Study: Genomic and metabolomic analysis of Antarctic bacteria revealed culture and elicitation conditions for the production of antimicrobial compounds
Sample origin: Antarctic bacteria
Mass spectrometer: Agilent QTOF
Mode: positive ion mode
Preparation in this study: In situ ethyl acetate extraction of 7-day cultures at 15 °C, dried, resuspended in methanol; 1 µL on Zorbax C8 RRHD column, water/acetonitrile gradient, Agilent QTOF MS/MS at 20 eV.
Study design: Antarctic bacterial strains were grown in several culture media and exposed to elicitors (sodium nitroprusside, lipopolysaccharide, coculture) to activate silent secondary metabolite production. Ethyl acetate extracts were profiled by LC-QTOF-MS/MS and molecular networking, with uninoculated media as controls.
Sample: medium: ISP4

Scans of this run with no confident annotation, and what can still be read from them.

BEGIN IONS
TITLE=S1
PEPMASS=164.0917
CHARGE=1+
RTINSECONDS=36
66.021 100
93.032 28
79.029 24 C4H3N2+
65.015 19 C3HN2+
53.026 17
55.934 16
120.037 13
92.021 13
94.033 12
51.021 9 C4H3+
END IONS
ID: [M+H]+ of C7H9N5; best candidate, uncertain: 6-dimethylaminopurine, CN(C)c1ncnc2nc[nH]c12.
Structure candidates for C7H9N5 [M+H]+, most likely first: 0.52 6-dimethylaminopurine, CN(C)c1ncnc2nc[nH]c12; 0.05 N,N-dimethylpurin-4-amine, CN(C)C12N=CN=CC1=NC=N2; 0.43 other

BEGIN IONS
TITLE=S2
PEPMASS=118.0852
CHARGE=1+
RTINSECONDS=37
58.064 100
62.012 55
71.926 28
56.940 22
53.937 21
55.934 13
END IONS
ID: Ion formula C5H12NO2+; adduct and structure open. A better scan would help confirm this. Much of the strong signal is not assigned to this ion.

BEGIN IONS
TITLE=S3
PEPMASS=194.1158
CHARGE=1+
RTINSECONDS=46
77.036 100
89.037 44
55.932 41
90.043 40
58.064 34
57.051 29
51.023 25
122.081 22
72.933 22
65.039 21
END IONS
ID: Best ion formula, uncertain: C11H16NO2+. Much of the strong signal is not assigned to this ion.

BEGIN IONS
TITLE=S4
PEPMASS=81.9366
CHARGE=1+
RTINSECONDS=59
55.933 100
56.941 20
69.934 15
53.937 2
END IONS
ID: Reads as inorganic or metal-containing ion.

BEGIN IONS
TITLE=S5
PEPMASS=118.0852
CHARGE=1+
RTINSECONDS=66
58.064 100 C3H8N+
55.933 52
56.048 36 C3H6N+
60.984 26
61.006 13
50.016 5
END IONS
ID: Best ion formula, uncertain: C5H12NO2+. Likely class: Carboxylic acids and derivatives.

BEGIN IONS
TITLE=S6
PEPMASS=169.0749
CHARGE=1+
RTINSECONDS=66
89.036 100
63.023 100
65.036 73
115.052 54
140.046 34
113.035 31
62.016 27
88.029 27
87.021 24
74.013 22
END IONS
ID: Ion formula C11H9N2+; adduct and structure open. A better scan would help confirm this. Much of the strong signal is not assigned to this ion.

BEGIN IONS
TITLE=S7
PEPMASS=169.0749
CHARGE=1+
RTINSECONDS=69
63.023 100 C5H3+
89.038 70 C7H5+
65.037 46 C5H5+
140.047 40
114.042 33
51.021 27
75.019 25
113.036 21
116.054 17
87.020 16
END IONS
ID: Ion C11H9N2+, likely [M+H]+ of C11H8N2; structure open. A better scan would help confirm this.
Structure candidates for C11H8N2 [M+H]+, most likely first: 0.18 Norharman, c1ccc2c(c1)[nH]c1cnccc12; 0.07 C1=Cc2c[nH]c3cccc(c23)C=N1; 0.75 other

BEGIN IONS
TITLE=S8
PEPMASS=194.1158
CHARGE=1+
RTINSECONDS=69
77.038 100 C6H5+
51.022 38 C4H3+
65.035 25
79.054 19 C6H7+
63.943 17
89.038 17 C7H5+
51.939 15
140.049 14
60.987 13
53.002 13 C3HO+
END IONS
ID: Ion C11H16NO2+, likely [M+H]+ of C11H15NO2; structure open.
